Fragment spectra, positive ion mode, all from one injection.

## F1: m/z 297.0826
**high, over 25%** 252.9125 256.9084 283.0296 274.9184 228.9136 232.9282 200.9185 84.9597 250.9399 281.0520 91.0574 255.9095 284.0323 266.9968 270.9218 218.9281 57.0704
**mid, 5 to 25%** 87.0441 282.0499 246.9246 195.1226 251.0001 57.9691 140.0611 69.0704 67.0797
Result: Low-mass fragments fit 87.0441 C4H7O2+, 69.0704 C5H9+, 57.0704 C4H9+. RT 69 s.

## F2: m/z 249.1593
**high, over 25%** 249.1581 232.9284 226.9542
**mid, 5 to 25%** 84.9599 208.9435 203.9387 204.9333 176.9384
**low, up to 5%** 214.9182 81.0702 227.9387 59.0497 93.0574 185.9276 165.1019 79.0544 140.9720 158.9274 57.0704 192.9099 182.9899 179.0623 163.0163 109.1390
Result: Reads as inorganic or metal-containing ion. RT 69 s.

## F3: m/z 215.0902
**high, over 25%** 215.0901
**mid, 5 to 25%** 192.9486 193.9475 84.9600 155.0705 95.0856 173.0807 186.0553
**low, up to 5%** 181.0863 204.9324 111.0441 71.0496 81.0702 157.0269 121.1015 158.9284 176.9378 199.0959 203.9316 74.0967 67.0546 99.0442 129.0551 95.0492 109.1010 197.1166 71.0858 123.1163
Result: Best ion formula, uncertain: C10H15O5+. This spectrum alone may not be enough to confirm it. RT 74 s.

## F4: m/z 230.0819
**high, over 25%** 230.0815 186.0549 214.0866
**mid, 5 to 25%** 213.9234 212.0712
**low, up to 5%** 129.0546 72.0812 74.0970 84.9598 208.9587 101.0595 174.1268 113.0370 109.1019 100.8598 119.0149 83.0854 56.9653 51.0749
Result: Ion formula C13H12NO3+; adduct and structure open. RT 75 s.

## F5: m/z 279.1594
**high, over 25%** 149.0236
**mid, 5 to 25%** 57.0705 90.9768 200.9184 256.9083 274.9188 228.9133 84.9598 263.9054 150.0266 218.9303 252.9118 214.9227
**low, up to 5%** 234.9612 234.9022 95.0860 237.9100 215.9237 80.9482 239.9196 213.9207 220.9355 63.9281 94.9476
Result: Best ion formula, uncertain: C16H23O4+. This spectrum alone may not be enough to confirm it. RT 75 s.
Annotated peaks: 57.0705 C4H9+; 149.0236 C8H5O3+ (loss of C8H18O)
Structure candidates for C16H22O4 [M+H]+, most likely first: Dibutyl phthalate, CCCCOC(=O)c1ccccc1C(=O)OCCCC: 0.17; Diisobutyl phthalate, CC(C)COC(=O)c1ccccc1C(=O)OCC(C)C: 0.03; di-sec-butyl phthalate, CCC(C)OC(=O)c1ccccc1C(=O)OC(C)CC: 0.03; other: 0.77

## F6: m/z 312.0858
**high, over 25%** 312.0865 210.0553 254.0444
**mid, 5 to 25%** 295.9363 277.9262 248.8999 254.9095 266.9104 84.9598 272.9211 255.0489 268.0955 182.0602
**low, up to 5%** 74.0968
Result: Tentative formulas, best first: C17H14NO5+ 0.32. Low-mass fragments fit 74.0968 C4H12N+. RT 82 s.

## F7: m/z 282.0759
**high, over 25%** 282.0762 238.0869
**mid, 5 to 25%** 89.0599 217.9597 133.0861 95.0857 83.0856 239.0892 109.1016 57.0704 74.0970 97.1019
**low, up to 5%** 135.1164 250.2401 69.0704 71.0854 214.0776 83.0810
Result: Tentative formulas, best first: C8H16N3O6S+ 0.14. Precursor loses CO2 to 238.0869. Low-mass fragments fit 97.1019 C7H13+, 95.0857 C7H11+, 89.0599 C4H9O2+, 83.0856 C6H11+, 74.0970 C4H12N+, 71.0854 C5H11+, 69.0704 C5H9+, 57.0704 C4H9+. Often a marker: 89.0599 (polyethylene glycol unit); isomers are possible. RT 82 s.

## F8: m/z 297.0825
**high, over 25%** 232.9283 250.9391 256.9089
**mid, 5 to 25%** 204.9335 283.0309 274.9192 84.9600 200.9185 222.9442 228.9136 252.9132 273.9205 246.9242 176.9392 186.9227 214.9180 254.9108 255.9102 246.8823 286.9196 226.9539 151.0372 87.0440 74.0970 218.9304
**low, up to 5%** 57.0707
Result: Low-mass fragments fit 87.0440 C4H7O2+, 74.0970 C4H12N+. RT 90 s.

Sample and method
Instrument: Q Exactive
Preparation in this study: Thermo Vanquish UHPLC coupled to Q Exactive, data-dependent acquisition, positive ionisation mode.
This injection: run type: standard; material: standard mix; method: Q Exactive, Vanquish, DDA, positive mode
Data set: cyclic peptide 94NPD2 - positive mode
Keywords: gnps
